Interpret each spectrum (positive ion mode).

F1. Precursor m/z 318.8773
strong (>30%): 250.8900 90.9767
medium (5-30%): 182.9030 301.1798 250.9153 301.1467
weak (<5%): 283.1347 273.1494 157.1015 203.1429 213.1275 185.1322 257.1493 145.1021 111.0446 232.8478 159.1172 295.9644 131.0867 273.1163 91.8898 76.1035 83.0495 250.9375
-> Reads as inorganic or metal-containing ion. Estimated probability 0.80. Retention time: 0.6 min.

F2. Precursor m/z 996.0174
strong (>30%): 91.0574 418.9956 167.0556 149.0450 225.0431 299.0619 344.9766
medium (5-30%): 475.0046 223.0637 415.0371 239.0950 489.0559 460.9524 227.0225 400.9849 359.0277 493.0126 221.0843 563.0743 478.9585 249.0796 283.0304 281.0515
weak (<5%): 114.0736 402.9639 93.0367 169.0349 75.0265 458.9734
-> Reads as siloxane background ion. Estimated probability 0.95. Retention time: 10.5 min.

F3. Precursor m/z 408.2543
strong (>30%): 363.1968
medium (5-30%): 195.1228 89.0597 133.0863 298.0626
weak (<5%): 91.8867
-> Mass differences fit C2H7N to 363.1968. Low-mass fragments fit 133.0863 C6H13O3+, 89.0597 C4H9O2+. Possible markers: 89.0597 (polyethylene glycol unit). No confident formula. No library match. Retention time: 10.5 min.

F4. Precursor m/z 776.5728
strong (>30%): 89.0598 [C4H9O2+] 133.0859 [C6H13O3+]
medium (5-30%): 87.0442 [C4H7O2+] 177.1128 [C8H17O4+] 186.1491 [C10H20NO2+] 591.3620 [C26H55O14+]
weak (<5%): 91.8895 696.4709 154.1221 608.7861 681.4056 460.9504 131.0711 131.8685
-> Ion formula probably C38H82NO14+. Likely class: Organooxygen compounds. Estimated probability 0.50. Retention time: 10.8 min.
Candidates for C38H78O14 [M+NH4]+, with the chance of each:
- CCCCCCCCCCCCOCCOCCOCCOCCOCCOCCOCCOCCOCCOCCOCCOCCOCCO 0.42
- none of these 0.58

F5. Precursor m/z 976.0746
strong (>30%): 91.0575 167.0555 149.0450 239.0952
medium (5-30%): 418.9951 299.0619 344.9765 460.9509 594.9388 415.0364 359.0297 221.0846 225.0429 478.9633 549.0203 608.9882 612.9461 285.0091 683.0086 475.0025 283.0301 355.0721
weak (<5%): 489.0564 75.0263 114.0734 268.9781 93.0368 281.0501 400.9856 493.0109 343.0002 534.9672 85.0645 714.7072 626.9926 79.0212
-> Reads as siloxane background ion. Estimated probability 0.95. Retention time: 11.2 min.

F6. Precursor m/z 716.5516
strong (>30%): 89.0598 [C4H9O2+] 133.0859 [C6H13O3+]
medium (5-30%): 177.1122 [C8H17O4+] 503.3052 [C22H47O12+] 87.0443 [C4H7O2+]
weak (<5%): 131.0701 [C6H11O3+] 283.1750 221.1389 529.6605 342.7577 688.9901 307.1221 456.5511 128.9102 108.1149
-> Likely formula C36H74O12 ([M+NH4]+, ion C36H78NO12+). Likely class: Organooxygen compounds. Estimated probability 0.76. Retention time: 11.3 min.
Candidates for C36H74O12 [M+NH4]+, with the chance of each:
- CCCCCCCCCCCCCCOCCOCCOCCOCCOCCOCCOCCOCCOCCOCCOCCO 0.46
- none of these 0.54

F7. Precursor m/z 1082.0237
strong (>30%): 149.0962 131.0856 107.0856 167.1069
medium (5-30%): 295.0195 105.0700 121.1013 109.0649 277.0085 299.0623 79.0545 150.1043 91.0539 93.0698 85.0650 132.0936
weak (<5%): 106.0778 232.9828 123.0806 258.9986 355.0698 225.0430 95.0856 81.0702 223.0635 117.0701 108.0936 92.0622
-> Low-mass fragments fit 149.0962 C10H13O+, 131.0856 C10H11+, 121.1013 C9H13+, 109.0649 C7H9O+, 107.0856 C8H11+, 105.0700 C8H9+, 93.0698 C7H9+, 91.0539 C7H7+, 85.0650 C5H9O+, 79.0545 C6H7+. No confident formula. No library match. Retention time: 11.6 min.

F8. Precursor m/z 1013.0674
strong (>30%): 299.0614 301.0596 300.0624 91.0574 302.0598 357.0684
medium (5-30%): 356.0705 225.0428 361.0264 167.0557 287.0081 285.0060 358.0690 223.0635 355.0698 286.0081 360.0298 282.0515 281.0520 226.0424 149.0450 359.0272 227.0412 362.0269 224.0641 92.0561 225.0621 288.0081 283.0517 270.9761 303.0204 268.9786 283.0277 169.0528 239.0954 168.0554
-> Low-mass fragments fit 168.0554 C10H6N3+. No confident formula. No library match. Retention time: 12.1 min.

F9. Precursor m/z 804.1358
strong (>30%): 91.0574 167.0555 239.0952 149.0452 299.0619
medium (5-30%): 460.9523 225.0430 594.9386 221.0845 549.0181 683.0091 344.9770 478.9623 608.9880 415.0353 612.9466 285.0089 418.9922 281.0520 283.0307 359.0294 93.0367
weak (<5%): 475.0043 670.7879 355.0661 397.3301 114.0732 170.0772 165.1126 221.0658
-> Reads as siloxane background ion. Estimated probability 0.95. Retention time: 12.5 min.

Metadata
Acquired on: Q Exactive
Study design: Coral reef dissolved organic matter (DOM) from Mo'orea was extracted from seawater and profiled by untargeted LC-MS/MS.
Run type: blank
Method: Q Exactive LC-MS/MS, PPL extract
Project: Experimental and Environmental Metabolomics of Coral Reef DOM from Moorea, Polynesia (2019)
